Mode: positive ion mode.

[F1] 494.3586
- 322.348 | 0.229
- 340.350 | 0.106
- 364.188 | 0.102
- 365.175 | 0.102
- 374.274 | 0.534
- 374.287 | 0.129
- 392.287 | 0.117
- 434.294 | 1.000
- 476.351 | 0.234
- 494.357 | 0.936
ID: Losses from the precursor: H2O to 476.351. Formula candidates: C27H48N3O5+, score 0.35. It comes off at 235 s.

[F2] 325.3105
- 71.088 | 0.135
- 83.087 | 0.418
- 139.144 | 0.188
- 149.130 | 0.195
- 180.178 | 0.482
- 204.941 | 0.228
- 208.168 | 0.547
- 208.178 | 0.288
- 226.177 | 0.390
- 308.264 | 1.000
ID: Fragments with one fitting formula: 83.087 C6H11+. It comes off at 247 s.

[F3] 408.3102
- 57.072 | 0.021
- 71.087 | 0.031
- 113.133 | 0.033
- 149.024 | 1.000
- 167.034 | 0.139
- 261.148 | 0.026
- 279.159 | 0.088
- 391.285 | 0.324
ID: C24H42NO4+; most likely C24H38O4 as [M+NH4]+. No structure assigned. Class: Benzene and substituted derivatives. It comes off at 250 s.
Chance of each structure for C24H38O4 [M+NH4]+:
- Bis(2-ethylhexyl) terephthalate, CCCCC(CC)COC(=O)c1ccc(C(=O)OCC(CC)CCCC)cc1: 30%
- bis(2-ethylhexyl) benzene-1,3-dicarboxylate, CCCCC(CC)COC(=O)c1cccc(C(=O)OCC(CC)CCCC)c1: 9%
- dioctyl benzene-1,4-dicarboxylate, CCCCCCCCOC(=O)c1ccc(C(=O)OCCCCCCCC)cc1: 6%
- bis(6-methylheptyl) benzene-1,3-dicarboxylate, CC(C)CCCCCOC(=O)c1cccc(C(=O)OCCCCCC(C)C)c1: 4%
- dioctyl benzene-1,3-dicarboxylate, CCCCCCCCOC(=O)c1cccc(C(=O)OCCCCCCCC)c1: 4%
- not listed: 47%
Annotated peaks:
- 149.024 = C8H5O3+
- 167.034 = C8H7O4+
- 279.159 = C16H23O4+
- 391.285 = C24H39O4+ loss of NH3

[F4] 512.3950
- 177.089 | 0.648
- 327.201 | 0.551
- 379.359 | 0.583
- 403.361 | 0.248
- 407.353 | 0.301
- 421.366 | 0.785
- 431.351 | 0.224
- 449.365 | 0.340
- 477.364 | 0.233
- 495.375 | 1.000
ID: C29H54NO6+; most likely C29H50O6 as [M+NH4]+. No structure assigned. It comes off at 235 s.

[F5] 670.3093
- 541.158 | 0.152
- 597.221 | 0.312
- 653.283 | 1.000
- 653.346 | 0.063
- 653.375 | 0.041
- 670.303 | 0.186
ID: Losses from the precursor: NH3 to 653.283. Formula candidates: C50H40NO+, score 0.12; C36H45N3NaO8+, score 0.10. It comes off at 228 s.

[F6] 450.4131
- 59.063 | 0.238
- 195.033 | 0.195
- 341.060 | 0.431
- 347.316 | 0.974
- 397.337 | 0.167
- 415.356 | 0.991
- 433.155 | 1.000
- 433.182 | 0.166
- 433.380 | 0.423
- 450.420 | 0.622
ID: Unassigned. It comes off at 233 s.

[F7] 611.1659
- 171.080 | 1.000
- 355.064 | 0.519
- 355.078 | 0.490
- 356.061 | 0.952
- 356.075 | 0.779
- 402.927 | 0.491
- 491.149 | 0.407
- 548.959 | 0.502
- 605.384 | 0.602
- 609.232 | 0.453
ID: Reads as siloxane background ion. This scan alone may not settle the call. It comes off at 244 s.

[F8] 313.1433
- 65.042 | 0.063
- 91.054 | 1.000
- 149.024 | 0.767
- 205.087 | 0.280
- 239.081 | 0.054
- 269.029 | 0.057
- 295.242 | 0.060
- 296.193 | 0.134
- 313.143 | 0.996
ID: Likely Benzyl butyl phthalate, CCCCOC(=O)c1ccccc1C(=O)OCc1ccccc1 or a close isomer (C19H20O4, [M+H]+). It comes off at 239 s.
Chance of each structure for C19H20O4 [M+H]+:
- Benzyl butyl phthalate, CCCCOC(=O)c1ccccc1C(=O)OCc1ccccc1: 44%
- not listed: 56%
Annotated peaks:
- 91.054 = C7H7+
- 149.024 = C8H5O3+
- 205.087 = C12H13O3+
- 313.143 = C19H21O4+ (precursor)

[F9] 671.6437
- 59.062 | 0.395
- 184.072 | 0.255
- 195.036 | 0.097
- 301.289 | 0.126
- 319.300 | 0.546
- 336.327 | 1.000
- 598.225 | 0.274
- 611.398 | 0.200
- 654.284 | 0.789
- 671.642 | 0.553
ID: Best ion formula, uncertain: C44H83N2O2+. This ion alone may not settle the call. It comes off at 236 s.

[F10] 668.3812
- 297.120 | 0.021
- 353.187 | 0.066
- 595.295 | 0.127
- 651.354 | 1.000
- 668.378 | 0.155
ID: Formula candidates: C38H54NO9+, score 0.52. Under C38H54NO9+: peaks explained: 651.354 C38H51O9+, 595.295 C34H43O9+. It comes off at 228 s.

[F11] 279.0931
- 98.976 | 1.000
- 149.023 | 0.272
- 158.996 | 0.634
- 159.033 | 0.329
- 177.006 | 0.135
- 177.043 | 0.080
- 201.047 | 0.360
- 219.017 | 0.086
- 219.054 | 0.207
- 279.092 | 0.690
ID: Ion formula C18H16OP+; adduct and structure open. Some main peaks are unassigned, so the spectrum may be mixed. It comes off at 232 s.

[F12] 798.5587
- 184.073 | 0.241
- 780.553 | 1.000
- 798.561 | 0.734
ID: Probably PC 36:4;O, C44H80NO9P, as [M+H]+. This scan alone may not settle the call. It comes off at 241 s.
Annotated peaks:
- 184.073 = C5H15NO4P+
- 780.553 = C44H79NO8P+ loss of H2O
- 798.561 = C44H81NO9P+ (precursor)

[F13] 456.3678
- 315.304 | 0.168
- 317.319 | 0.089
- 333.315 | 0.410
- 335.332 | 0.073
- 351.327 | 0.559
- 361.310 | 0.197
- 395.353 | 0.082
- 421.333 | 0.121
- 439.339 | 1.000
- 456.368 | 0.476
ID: C26H50NO5+; most likely C26H46O5 as [M+NH4]+. No structure assigned. It comes off at 242 s.
Chance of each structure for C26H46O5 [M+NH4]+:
- CCCCCCCCCCCCCCCCCC=C1CC(CO)(COC(C)=O)OC1=O: 46%
- not listed: 54%
Annotated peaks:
- 315.304 = C23H39+
- 317.319 = C23H41+
- 333.315 = C23H41O+
- 335.332 = C23H43O+
- 351.327 = C23H43O2+
- 361.310 = C24H41O2+ loss of C2H9NO3
- 395.353 = C25H47O3+ loss of CH3NO2
- 421.333 = C26H45O4+ loss of H2O + NH3
- 456.368 = C26H50NO5+ (precursor)

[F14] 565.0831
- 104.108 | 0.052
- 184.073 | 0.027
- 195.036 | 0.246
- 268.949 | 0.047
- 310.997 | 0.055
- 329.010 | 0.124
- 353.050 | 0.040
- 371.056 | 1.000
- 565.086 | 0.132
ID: Fragments with one fitting formula: 104.108 C5H14NO+. Formula candidates: C16H27N2O16P2+, score 0.09. It comes off at 228 s.

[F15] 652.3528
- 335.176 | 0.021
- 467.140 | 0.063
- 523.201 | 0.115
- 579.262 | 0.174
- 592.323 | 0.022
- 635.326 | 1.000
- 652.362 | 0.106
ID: Best ion formula, uncertain: C34H56NO7P2+. It comes off at 231 s.
Annotated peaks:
- 467.140 = C22H29O7P2+
- 523.201 = C26H37O7P2+
- 579.262 = C30H45O7P2+ loss of C4H11N
- 635.326 = C34H53O7P2+ loss of NH3
- 652.362 = C34H56NO7P2+ (precursor)

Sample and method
Sample: run type: pooled QC; method: positive ion mode
Study: Metabolomics Workbench ST000667 - GNPS - Diabetic Microvascular Plasma/Tissue Comparison
